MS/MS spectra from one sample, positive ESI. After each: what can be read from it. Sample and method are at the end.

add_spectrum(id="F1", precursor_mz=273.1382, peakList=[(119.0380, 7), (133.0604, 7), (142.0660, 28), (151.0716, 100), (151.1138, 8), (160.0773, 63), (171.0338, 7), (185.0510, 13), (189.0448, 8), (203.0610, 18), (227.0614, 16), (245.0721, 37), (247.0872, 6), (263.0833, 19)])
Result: Reads as calcium adduct ion (CaC12H25O4+). Estimated probability 0.55. Eluted at 205 s.

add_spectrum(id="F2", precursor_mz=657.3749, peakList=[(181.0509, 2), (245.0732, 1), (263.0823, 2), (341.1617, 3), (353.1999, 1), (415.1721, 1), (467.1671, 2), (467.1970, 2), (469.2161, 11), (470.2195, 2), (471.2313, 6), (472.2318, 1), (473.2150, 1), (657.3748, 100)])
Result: Tentative composition C28H58NaO15+. This ion alone may not settle the call. Eluted at 209 s.

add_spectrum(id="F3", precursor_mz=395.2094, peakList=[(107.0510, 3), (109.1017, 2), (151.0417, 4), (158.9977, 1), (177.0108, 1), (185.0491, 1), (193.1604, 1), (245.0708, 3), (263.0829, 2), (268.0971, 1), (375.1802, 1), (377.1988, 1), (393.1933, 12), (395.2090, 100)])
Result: Tentative composition C19H32NaO7+. This ion alone may not settle the call. Eluted at 214 s.

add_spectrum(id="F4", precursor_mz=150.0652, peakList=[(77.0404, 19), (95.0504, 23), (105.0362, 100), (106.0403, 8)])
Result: Tentative composition C7H8N3O+. This scan alone may not settle the call. Much of the strong signal is not assigned to this ion. Eluted at 221 s.

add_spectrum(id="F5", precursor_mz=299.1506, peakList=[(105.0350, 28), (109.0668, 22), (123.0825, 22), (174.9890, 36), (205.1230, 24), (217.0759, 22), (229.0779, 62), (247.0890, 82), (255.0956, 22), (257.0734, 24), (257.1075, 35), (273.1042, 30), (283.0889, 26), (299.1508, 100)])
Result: Low-mass fragments fit 109.0668 C7H9O+. Eluted at 228 s.

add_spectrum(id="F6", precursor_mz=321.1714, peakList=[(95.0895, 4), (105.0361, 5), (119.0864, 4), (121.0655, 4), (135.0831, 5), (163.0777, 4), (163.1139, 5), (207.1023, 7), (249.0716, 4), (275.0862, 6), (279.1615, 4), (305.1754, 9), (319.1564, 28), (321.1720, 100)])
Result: Neutral losses: C2H2O to 279.1615. Tentative formulas, best first: C15H29O5S+ (73% of fragment height). Eluted at 231 s.

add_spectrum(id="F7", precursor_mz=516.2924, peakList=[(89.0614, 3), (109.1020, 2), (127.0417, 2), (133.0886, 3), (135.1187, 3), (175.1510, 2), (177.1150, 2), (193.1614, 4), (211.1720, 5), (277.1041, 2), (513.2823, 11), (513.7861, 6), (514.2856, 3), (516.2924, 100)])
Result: Low-mass fragments fit 135.1187 C10H15+, 109.1020 C8H13+, 89.0614 C4H9O2+. Eluted at 233 s.

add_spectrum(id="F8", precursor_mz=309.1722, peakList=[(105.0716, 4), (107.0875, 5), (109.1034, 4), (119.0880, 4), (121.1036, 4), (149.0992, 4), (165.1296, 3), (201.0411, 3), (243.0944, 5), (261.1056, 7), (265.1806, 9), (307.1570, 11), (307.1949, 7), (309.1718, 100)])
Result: Neutral losses: CO2 to 265.1806. Low-mass fragments fit 107.0875 C8H11+. Eluted at 241 s.

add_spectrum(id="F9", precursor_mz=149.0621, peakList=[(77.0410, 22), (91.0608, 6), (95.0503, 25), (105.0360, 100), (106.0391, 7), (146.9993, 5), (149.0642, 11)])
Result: Tentative formulas, best first: C6H13O2S+ (73% of fragment height). Eluted at 242 s.

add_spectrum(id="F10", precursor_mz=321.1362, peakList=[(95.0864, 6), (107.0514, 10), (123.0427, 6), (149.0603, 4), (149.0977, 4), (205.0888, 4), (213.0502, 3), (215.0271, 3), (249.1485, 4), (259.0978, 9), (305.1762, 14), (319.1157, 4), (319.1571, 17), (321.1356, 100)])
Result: Low-mass fragments fit 95.0864 C7H11+. Eluted at 243 s.

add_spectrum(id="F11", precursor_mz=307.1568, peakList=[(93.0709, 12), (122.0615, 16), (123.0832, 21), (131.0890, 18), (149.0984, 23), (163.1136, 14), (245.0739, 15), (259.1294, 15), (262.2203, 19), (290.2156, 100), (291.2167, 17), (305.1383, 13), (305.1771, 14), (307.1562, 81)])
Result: Low-mass fragments fit 93.0709 C7H9+. Eluted at 257 s.

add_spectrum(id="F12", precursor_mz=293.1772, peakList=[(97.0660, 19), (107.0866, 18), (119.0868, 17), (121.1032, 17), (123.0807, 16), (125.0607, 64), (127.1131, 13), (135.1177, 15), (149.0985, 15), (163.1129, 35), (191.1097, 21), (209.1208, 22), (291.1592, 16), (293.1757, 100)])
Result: Low-mass fragments fit 135.1177 C10H15+, 121.1032 C9H13+, 107.0866 C8H11+. Tentative formulas, best first: C14H29O4S+ (87% of fragment height). Eluted at 258 s.

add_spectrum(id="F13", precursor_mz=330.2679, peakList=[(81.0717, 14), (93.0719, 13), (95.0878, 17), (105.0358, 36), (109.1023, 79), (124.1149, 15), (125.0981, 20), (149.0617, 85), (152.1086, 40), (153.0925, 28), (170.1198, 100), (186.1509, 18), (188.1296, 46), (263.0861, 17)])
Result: Tentative composition C18H36NO4+. This scan alone may not settle the call. Estimated probability 0.81. Eluted at 272 s.
Annotated peaks: m/z 188.1296 C9H18NO3+; m/z 186.1509 C10H20NO2+; m/z 170.1198 C9H16NO2+; m/z 153.0925 C9H13O2+; m/z 152.1086 C9H14NO+; m/z 149.0617 C9H9O2+; m/z 125.0981 C8H13O+; m/z 109.1023 C8H13+; m/z 81.0717 C6H9+

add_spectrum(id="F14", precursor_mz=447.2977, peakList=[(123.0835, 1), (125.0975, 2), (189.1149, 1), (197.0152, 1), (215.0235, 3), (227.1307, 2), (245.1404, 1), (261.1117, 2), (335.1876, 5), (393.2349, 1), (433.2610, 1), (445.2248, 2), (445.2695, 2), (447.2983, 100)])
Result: No confident match or formula. Eluted at 273 s.

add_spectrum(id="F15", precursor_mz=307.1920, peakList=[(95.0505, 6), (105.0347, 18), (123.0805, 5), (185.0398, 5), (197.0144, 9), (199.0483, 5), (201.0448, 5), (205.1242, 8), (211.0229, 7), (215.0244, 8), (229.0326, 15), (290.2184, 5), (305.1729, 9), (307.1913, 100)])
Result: Tentative composition C18H27O4+. This ion alone may not settle the call. Eluted at 273 s.

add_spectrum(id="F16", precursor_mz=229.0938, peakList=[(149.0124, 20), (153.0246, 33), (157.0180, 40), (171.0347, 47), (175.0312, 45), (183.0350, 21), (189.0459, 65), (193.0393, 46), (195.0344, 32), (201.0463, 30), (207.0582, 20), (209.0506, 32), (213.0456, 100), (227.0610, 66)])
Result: No annotation. Eluted at 276 s.

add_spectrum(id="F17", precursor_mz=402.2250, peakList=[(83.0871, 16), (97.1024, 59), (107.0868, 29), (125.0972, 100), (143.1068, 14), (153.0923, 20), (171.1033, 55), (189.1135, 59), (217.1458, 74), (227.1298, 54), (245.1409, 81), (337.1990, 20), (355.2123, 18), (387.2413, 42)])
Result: Low-mass fragments fit 107.0868 C8H11+, 97.1024 C7H13+, 83.0871 C6H11+. Tentative formulas, best first: C23H32NO5+ (88% of fragment height). Eluted at 278 s.

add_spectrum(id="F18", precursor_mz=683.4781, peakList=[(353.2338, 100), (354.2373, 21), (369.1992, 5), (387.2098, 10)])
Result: Tentative composition C36H68NaO10+. Estimated probability 0.52. Eluted at 280 s.

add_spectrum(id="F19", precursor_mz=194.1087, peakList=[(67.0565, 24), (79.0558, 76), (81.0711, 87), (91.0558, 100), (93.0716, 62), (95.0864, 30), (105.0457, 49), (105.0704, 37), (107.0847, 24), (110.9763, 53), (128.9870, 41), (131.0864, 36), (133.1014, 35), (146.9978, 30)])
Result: Unknown. Eluted at 280 s.

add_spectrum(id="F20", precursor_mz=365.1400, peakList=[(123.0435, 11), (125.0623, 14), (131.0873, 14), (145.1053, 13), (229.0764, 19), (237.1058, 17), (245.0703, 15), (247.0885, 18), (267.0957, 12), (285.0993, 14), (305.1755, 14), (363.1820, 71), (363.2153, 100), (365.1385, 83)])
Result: Tentative composition C20H22NaO5+. This ion alone may not settle the call. Eluted at 284 s.

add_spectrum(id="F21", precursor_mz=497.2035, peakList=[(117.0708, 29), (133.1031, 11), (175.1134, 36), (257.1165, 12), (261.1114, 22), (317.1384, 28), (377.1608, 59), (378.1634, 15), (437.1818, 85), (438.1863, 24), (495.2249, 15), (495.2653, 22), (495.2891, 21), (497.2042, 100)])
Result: Neutral losses: C2H4O2 to 437.1818, C6H12O6 to 317.1384. Tentative formulas, best first: C24H33O11+ (82% of fragment height). Eluted at 286 s.

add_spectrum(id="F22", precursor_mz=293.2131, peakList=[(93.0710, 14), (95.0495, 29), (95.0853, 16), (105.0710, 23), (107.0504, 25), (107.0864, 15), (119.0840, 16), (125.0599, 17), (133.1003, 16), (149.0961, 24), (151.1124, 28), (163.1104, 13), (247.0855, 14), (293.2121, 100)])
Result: Tentative composition C18H29O3+. This scan alone may not settle the call. Estimated probability 0.83. Eluted at 296 s.
Annotated peaks: m/z 293.2121 C18H29O3+ (precursor); m/z 163.1104 C11H15O+; m/z 151.1124 C10H15O+; m/z 149.0961 C10H13O+; m/z 133.1003 C10H13+; m/z 125.0599 C7H9O2+; m/z 119.0840 C9H11+; m/z 107.0864 C8H11+; m/z 107.0504 C7H7O+; m/z 105.0710 C8H9+; m/z 95.0853 C7H11+; m/z 95.0495 C6H7O+; m/z 93.0710 C7H9+

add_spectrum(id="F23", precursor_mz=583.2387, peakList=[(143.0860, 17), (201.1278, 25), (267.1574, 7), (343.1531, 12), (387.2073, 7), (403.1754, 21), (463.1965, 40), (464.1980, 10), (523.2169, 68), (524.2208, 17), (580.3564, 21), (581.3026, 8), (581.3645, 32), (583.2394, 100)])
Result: Tentative composition C26H40NaO13+. Estimated probability 0.58. Eluted at 300 s.
Annotated peaks: m/z 583.2394 C26H40NaO13+ (precursor); m/z 403.1754 C20H28NaO7+; m/z 343.1531 C18H24NaO5+; m/z 201.1278 C14H17O+; m/z 143.0860 C11H11+

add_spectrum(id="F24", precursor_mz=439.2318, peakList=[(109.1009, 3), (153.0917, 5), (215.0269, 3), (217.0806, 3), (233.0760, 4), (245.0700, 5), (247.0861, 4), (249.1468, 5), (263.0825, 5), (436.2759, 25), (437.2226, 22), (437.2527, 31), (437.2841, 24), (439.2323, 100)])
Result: Unknown. Eluted at 301 s.

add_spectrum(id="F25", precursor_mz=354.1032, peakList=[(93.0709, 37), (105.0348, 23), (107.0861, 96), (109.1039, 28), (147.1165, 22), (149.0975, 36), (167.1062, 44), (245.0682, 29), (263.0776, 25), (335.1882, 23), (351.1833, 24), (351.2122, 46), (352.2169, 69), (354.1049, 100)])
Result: Low-mass fragments fit 93.0709 C7H9+. Eluted at 312 s.

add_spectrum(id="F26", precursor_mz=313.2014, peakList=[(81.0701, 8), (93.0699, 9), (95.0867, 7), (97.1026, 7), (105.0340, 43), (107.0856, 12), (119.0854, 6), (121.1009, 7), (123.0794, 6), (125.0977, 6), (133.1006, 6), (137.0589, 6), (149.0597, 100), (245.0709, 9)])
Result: Ion C17H29O5+, likely [M+H]+ of C17H28O5; structure open. Estimated probability 0.75. Eluted at 315 s.
Annotated peaks: m/z 149.0597 C9H9O2+; m/z 137.0589 C8H9O2+; m/z 133.1006 C10H13+; m/z 125.0977 C8H13O+; m/z 123.0794 C8H11O+; m/z 121.1009 C9H13+; m/z 119.0854 C9H11+; m/z 107.0856 C8H11+; m/z 105.0340 C7H5O+; m/z 97.1026 C7H13+; m/z 95.0867 C7H11+; m/z 93.0699 C7H9+; m/z 81.0701 C6H9+

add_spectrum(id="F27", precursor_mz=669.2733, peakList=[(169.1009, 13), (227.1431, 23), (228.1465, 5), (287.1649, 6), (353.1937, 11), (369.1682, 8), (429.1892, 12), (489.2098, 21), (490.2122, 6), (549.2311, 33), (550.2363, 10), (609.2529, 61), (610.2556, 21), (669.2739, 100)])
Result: Ion C30H46NaO15+, likely [M+Na]+ of C30H46O15; structure open. This scan alone may not settle the call. Estimated probability 0.70. Eluted at 316 s.
Annotated peaks: m/z 669.2739 C30H46NaO15+ (precursor); m/z 609.2529 C28H42NaO13+; m/z 489.2098 C24H34NaO9+; m/z 429.1892 C22H30NaO7+; m/z 369.1682 C20H26NaO5+

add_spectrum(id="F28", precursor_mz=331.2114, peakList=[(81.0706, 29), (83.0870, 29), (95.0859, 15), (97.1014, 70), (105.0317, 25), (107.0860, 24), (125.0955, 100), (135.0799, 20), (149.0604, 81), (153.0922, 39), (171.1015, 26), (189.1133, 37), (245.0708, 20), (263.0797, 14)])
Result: Tentative composition C17H31O6+. This ion alone may not settle the call. Estimated probability 0.78. Eluted at 317 s.
Annotated peaks: m/z 189.1133 C9H17O4+; m/z 171.1015 C9H15O3+; m/z 153.0922 C9H13O2+; m/z 149.0604 C9H9O2+; m/z 135.0799 C9H11O+; m/z 125.0955 C8H13O+; m/z 107.0860 C8H11+; m/z 105.0317 C7H5O+; m/z 97.1014 C7H13+; m/z 95.0859 C7H11+; m/z 83.0870 C6H11+; m/z 81.0706 C6H9+

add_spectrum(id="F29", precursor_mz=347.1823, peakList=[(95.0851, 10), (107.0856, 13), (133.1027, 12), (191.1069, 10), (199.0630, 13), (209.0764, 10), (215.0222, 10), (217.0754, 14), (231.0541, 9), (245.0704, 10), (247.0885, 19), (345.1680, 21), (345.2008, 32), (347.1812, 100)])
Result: Unknown. Eluted at 321 s.

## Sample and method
Instrument: impact
This injection: run type: blank; method: C18 RP-UHPLC, positive mode, Bruker Maxis Impact
Dataset: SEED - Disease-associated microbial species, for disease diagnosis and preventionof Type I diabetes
